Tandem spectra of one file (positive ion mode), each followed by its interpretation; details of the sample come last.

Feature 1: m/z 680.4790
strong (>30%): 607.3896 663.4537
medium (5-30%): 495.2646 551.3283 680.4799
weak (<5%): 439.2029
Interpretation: Tentatively Tris(2,4-di-tert-butylphenyl)phosphate, CC(C)(C)c1ccc(OP(=O)(Oc2ccc(C(C)(C)C)cc2C(C)(C)C)Oc2ccc(C(C)(C)C)cc2C(C)(C)C)c(C(C)(C)C)c1 (C42H63O4P, [M+NH4]+). Confidence 0.61. Retention time: 463 s.
Peak formulas, by exact mass: 680.4799: precursor; 663.4537: C42H64O4P+ (NH3 lost); 607.3896: C38H56O4P+ (C4H11N lost); 551.3283: C34H48O4P+; 495.2646: C30H40O4P+; 439.2029: C26H32O4P+
Candidates for C42H63O4P [M+NH4]+, with the chance of each: Tris(2,4-di-tert-butylphenyl)phosphate, CC(C)(C)c1ccc(OP(=O)(Oc2ccc(C(C)(C)C)cc2C(C)(C)C)Oc2ccc(C(C)(C)C)cc2C(C)(C)C)c(C(C)(C)C)c1 61%; tris(3,5-ditert-butylphenyl) phosphate, CC(C)(C)c1cc(OP(=O)(Oc2cc(C(C)(C)C)cc(C(C)(C)C)c2)Oc2cc(C(C)(C)C)cc(C(C)(C)C)c2)cc(C(C)(C)C)c1 4%; other 35%

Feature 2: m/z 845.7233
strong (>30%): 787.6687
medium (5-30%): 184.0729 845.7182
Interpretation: Likely the lipid HexCer 42:1;O3 (C48H93NO9, [M+NH4]+). This scan alone may not settle the call. Confidence 0.81. Retention time: 464 s.
Peak formulas, by exact mass: 845.7182: precursor; 787.6687: C46H91O9+ (C2H6N2 lost); 184.0729: C9H12O4+•

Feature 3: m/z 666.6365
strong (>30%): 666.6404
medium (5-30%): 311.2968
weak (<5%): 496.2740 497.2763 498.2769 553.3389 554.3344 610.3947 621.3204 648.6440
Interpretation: Tentative composition C42H84NO4+. This scan alone may not settle the call. Confidence 0.88. Retention time: 469 s.
Peak formulas, by exact mass: 666.6404: precursor; 311.2968: C20H39O2+

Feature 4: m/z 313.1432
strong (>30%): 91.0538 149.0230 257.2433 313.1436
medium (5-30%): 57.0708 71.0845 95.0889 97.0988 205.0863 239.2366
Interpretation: Tentatively Benzyl butyl phthalate, CCCCOC(=O)c1ccccc1C(=O)OCc1ccccc1 or a related isomer (C19H20O4, [M+H]+). Likely class: Benzene and substituted derivatives. Confidence 0.69. Retention time: 475 s.
Peak formulas, by exact mass: 313.1436: precursor; 205.0863: C12H13O3+; 149.0230: C8H5O3+; 91.0538: C7H7+; 71.0845: C5H11+; 57.0708: C4H9+
Candidates for C19H20O4 [M+H]+, with the chance of each: Benzyl butyl phthalate, CCCCOC(=O)c1ccccc1C(=O)OCc1ccccc1 69%; other 31%

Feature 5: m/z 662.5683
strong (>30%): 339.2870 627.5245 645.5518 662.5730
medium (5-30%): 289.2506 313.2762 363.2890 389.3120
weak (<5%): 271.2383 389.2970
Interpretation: Tentative composition C41H76NO5+. This scan alone may not settle the call. Retention time: 476 s.

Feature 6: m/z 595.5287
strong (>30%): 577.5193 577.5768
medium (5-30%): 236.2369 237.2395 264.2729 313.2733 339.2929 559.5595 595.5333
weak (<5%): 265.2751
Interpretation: Likely formula C37H70O5 ([M+H]+, ion C37H71O5+). Retention time: 481 s.

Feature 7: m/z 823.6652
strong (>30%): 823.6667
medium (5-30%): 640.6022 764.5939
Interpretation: Lipid SM 41:1;O2 (C46H93N2O6P, [M+Na]+); chains and positions are not fixed. Confidence 0.95. Retention time: 482 s.
Peak formulas, by exact mass: 823.6667: precursor; 764.5939: C43H84NNaO6P+ (C3H9N lost)

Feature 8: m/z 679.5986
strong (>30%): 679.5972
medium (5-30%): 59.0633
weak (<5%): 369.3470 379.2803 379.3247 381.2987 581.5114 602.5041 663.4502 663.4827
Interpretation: Tentative composition C41H79N2O5+. This ion alone may not settle the call. Retention time: 484 s.

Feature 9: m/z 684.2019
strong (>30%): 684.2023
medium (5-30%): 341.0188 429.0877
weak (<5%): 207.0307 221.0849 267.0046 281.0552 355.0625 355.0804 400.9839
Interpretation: Reads as siloxane background ion. Confidence 0.95. Retention time: 484 s.

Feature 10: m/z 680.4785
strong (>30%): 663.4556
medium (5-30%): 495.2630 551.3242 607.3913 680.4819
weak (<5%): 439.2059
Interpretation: Tentatively Tris(2,4-di-tert-butylphenyl)phosphate, CC(C)(C)c1ccc(OP(=O)(Oc2ccc(C(C)(C)C)cc2C(C)(C)C)Oc2ccc(C(C)(C)C)cc2C(C)(C)C)c(C(C)(C)C)c1 (C42H63O4P, [M+NH4]+). Confidence 0.61. Retention time: 487 s.
Peak formulas, by exact mass: 680.4819: precursor; 663.4556: C42H64O4P+ (NH3 lost); 607.3913: C38H56O4P+ (C4H11N lost); 495.2630: C30H40O4P+
Candidates for C42H63O4P [M+NH4]+, with the chance of each: Tris(2,4-di-tert-butylphenyl)phosphate, CC(C)(C)c1ccc(OP(=O)(Oc2ccc(C(C)(C)C)cc2C(C)(C)C)Oc2ccc(C(C)(C)C)cc2C(C)(C)C)c(C(C)(C)C)c1 61%; tris(3,5-ditert-butylphenyl) phosphate, CC(C)(C)c1cc(OP(=O)(Oc2cc(C(C)(C)C)cc(C(C)(C)C)c2)Oc2cc(C(C)(C)C)cc(C(C)(C)C)c2)cc(C(C)(C)C)c1 4%; other 35%

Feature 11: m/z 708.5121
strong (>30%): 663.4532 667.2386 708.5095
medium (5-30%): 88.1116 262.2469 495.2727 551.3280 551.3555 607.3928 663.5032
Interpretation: Precursor loses C2H7N to 663.4532. Small ions: 88.1116 C5H14N+. Retention time: 487 s.

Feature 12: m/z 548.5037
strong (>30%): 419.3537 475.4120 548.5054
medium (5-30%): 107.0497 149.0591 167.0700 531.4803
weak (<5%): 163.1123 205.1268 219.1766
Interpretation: Likely Irganox 1076, CCCCCCCCCCCCCCCCCCOC(=O)CCc1cc(C(C)(C)C)c(O)c(C(C)(C)C)c1 or a close isomer (C35H62O3, [M+NH4]+). Likely class: Fatty Acyls. Confidence 0.77. Retention time: 488 s.
Peak formulas, by exact mass: 548.5054: precursor; 531.4803: C35H63O3+ (NH3 lost); 475.4120: C31H55O3+ (C4H11N lost); 419.3537: C27H47O3+; 167.0700: C9H11O3+; 163.1123: C11H15O+; 149.0591: C9H9O2+; 107.0497: C7H7O+
Candidates for C35H62O3 [M+NH4]+, with the chance of each: Irganox 1076, CCCCCCCCCCCCCCCCCCOC(=O)CCc1cc(C(C)(C)C)c(O)c(C(C)(C)C)c1 77%; octadecyl 3-(2,3-ditert-butyl-4-hydroxyphenyl)propanoate, CCCCCCCCCCCCCCCCCCOC(=O)CCc1ccc(O)c(C(C)(C)C)c1C(C)(C)C 3%; other 20%

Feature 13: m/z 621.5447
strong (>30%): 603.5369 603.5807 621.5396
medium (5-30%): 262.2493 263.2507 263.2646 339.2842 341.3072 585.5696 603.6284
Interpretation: Tentative composition C39H73O5+. Retention time: 489 s.

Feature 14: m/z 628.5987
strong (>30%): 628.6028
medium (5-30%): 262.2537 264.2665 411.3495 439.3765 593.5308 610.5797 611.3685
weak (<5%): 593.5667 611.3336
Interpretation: Tentative composition C42H78NO2+. This scan alone may not settle the call. Retention time: 489 s.

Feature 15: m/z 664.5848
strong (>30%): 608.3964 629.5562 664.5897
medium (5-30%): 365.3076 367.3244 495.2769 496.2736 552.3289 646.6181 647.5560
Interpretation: Ion formula C41H78NO5+; adduct and structure open. This scan alone may not settle the call. Retention time: 492 s.

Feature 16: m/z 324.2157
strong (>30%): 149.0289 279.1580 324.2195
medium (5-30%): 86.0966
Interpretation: Tentative composition C18H30NO4+. This scan alone may not settle the call. Retention time: 493 s.

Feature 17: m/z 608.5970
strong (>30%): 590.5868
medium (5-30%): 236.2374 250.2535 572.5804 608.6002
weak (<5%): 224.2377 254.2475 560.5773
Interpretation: A weak lead: Cer 39:1;O2, C39H77NO3, [M+H]+. Confidence 0.62. Retention time: 496 s.
Peak formulas, by exact mass: 608.6002: precursor; 590.5868: C39H76NO2+ (H2O lost); 572.5804: C39H74NO+ (2 H2O lost); 250.2535: C17H32N+; 236.2374: C16H30N+

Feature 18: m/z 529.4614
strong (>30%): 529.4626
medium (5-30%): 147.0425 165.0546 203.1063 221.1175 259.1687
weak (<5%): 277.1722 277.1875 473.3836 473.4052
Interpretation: Tentatively CCCCCCCCCCCCCCCCCCOC(=O)C=Cc1cc(C(C)(C)C)c(O)c(C(C)(C)C)c1 or a related isomer (C35H60O3, [M+H]+). This scan alone may not settle the call. Confidence 0.62. Retention time: 501 s.
Peak formulas, by exact mass: 529.4626: precursor; 259.1687: C17H23O2+; 221.1175: C13H17O3+; 203.1063: C13H15O2+; 165.0546: C9H9O3+
Candidates for C35H60O3 [M+H]+, with the chance of each: CCCCCCCCCCCCCCCCCCOC(=O)C=Cc1cc(C(C)(C)C)c(O)c(C(C)(C)C)c1 62%; other 38%

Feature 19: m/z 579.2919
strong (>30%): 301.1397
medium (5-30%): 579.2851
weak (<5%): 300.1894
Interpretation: Tentative composition C32H44NaO8+. Confidence 0.82. Retention time: 503 s.
Peak formulas, by exact mass: 301.1397: C16H22NaO4+

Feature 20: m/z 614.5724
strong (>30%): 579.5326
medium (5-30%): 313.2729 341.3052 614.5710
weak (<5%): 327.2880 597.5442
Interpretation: Likely formula C37H72O5 ([M+NH4]+, ion C37H76NO5+). Likely class: Glycerolipids. Confidence 0.90. Retention time: 503 s.
Peak formulas, by exact mass: 614.5710: precursor; 579.5326: C37H71O4+ (H2O + NH3 lost); 341.3052: C21H41O3+; 313.2729: C19H37O3+

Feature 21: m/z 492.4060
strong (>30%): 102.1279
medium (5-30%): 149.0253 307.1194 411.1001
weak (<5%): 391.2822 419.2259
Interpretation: Tentative composition C30H54NO4+. Confidence 0.75. Retention time: 506 s.
Peak formulas, by exact mass: 102.1279: C6H16N+

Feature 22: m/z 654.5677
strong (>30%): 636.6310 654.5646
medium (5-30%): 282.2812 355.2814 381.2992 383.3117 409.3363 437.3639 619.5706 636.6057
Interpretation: Ion formula C39H76NO6+; adduct and structure open. This scan alone may not settle the call. Retention time: 507 s.

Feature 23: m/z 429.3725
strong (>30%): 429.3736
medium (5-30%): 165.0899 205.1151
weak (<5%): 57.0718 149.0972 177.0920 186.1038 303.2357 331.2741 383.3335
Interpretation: Ion formula C29H49O2+; adduct and structure open. Retention time: 509 s.

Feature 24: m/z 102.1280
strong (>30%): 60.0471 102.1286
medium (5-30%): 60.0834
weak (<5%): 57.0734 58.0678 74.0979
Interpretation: Tentative composition C6H16N+. Retention time: 511 s.

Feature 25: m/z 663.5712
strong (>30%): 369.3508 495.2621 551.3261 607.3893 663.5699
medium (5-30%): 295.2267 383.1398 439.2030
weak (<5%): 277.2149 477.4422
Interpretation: Likely formula C45H74O3 ([M+H]+, ion C45H75O3+). Retention time: 511 s.

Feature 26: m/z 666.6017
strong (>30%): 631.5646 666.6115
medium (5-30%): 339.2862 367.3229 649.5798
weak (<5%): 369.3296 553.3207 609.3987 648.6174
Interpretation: Precursor loses H2O + NH3 to 631.5646. Ranked ion formulas (unconfirmed): C41H80NO5+ 0.56. Top candidate: [M+NH4]+ of C41H76O5. Assuming C41H80NO5+: fragments: 649.5798 C41H77O5+, 631.5646 C41H75O4+, 367.3229 C23H43O3+. Retention time: 512 s.

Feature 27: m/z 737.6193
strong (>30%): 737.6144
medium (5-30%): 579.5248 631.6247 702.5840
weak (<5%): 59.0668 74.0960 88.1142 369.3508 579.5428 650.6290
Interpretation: Precursor loses H2O + NH3 to 702.5840. Small ions: 74.0960 C4H12N+. Retention time: 514 s.

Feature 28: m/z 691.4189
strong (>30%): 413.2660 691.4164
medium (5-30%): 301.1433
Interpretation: Tentative composition C40H60NaO8+. This scan alone may not settle the call. Confidence 0.84. Retention time: 518 s.

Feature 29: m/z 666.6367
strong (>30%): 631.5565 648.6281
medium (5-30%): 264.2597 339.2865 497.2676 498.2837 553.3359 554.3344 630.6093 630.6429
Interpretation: A weak lead: Cer 42:1;O3, C42H83NO4, [M+H]+. Retention time: 522 s.

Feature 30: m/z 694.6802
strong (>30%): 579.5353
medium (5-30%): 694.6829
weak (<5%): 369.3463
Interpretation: Reads as inorganic or metal-containing ion. Confidence 0.80. Retention time: 524 s.

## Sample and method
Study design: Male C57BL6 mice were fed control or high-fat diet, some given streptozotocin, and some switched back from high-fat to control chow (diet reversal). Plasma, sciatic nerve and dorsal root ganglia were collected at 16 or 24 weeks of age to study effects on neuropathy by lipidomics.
Run type: pooled QC
Data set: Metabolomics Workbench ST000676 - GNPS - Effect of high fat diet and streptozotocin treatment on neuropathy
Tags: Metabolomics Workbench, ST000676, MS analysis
